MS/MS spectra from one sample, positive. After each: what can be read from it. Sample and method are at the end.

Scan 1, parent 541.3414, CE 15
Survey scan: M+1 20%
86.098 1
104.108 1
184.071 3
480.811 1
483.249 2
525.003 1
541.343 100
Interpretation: Reads as multiply charged ion. This ion alone may not settle the call. tR 8.7 min.

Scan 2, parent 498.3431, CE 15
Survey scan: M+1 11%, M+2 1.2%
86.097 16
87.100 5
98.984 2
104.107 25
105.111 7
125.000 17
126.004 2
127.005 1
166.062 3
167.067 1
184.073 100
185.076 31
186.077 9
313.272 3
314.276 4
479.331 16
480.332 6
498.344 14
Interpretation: No formula scored well. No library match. tR 8.9 min.

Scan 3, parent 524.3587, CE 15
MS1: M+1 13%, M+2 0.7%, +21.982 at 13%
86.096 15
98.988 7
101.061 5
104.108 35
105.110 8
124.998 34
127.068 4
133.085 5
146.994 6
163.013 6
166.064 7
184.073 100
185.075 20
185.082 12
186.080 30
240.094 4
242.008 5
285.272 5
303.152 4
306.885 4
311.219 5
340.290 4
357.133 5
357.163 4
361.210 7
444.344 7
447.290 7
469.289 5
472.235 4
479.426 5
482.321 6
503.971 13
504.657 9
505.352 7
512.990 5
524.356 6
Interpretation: Ion formula probably C26H53NO7P+. The selected precursor is its M+2 isotope peak. tR 9.1 min.

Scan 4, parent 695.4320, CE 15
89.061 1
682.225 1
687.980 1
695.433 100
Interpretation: Reads as multiply charged ion. This ion alone may not settle the call. The spectrum may be mixed. tR 8.4 min.

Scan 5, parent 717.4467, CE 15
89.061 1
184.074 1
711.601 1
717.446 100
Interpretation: Reads as multiply charged ion. This ion alone may not settle the call. The spectrum may be mixed. tR 8.4 min.

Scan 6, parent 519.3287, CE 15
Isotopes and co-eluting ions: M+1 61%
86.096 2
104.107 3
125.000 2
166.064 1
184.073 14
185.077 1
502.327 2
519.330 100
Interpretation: No formula scored well. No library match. tR 8.7 min.

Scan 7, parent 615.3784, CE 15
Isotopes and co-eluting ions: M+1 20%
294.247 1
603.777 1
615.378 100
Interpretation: Reads as multiply charged ion. This ion alone may not settle the call. tR 8.1 min.

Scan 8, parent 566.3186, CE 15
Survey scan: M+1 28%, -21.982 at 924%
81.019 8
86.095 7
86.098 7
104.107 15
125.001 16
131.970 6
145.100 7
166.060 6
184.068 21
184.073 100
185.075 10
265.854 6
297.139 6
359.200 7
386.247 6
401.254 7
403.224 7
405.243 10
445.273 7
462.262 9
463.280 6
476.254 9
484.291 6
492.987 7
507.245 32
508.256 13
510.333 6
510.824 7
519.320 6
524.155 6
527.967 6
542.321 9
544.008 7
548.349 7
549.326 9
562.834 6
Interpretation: The ion is C28H50NNaO7P+. This scan alone may not settle the call. tR 8.7 min.
Assigned peaks: 81.019 CH5O4+ | 104.107 C5H14NO+ | 359.200 C18H32O5P+ | 508.256 C25H42NaO7P+•

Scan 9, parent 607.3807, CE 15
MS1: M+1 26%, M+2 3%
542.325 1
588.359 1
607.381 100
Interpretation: Reads as multiply charged ion. This ion alone may not settle the call. tR 8.6 min.

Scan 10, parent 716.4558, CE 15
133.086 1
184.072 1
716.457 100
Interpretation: Reads as multiply charged ion. This ion alone may not settle the call. The spectrum may be mixed. tR 9.0 min.

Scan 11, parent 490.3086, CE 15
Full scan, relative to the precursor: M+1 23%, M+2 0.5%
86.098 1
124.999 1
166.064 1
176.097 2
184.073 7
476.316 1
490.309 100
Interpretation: Reads as multiply charged ion. This ion alone may not settle the call. tR 8.5 min.

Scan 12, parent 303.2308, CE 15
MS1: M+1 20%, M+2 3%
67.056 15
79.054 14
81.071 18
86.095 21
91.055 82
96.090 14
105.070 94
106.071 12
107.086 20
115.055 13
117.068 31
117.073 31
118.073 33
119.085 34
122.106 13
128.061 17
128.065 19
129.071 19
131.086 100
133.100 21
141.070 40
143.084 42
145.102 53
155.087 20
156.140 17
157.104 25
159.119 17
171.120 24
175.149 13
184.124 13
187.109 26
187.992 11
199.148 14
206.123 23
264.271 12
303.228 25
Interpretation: No formula scored well. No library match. tR 8.9 min.

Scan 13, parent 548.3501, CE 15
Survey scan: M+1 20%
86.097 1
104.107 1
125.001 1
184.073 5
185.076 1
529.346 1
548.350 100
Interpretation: Reads as multiply charged ion. This ion alone may not settle the call. tR 8.8 min.

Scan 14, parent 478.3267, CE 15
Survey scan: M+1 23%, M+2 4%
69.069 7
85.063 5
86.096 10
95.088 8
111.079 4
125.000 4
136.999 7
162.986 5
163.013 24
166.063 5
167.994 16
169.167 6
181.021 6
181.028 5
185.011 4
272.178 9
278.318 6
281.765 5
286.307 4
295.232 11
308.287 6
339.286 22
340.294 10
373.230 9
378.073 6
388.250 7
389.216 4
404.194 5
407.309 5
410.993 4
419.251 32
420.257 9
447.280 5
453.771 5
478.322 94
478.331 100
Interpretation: Ion formula probably C24H49NO6P+. This scan alone may not settle the call. tR 8.9 min.

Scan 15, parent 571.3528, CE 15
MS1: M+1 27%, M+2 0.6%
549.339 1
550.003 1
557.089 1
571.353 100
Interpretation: Reads as multiply charged ion. This ion alone may not settle the call. tR 8.1 min.

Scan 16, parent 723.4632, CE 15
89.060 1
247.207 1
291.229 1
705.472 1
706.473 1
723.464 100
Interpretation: Reads as multiply charged ion. This ion alone may not settle the call. The spectrum may be mixed. tR 9.2 min.

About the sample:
MS platform: Waters SYNAPT G2-S
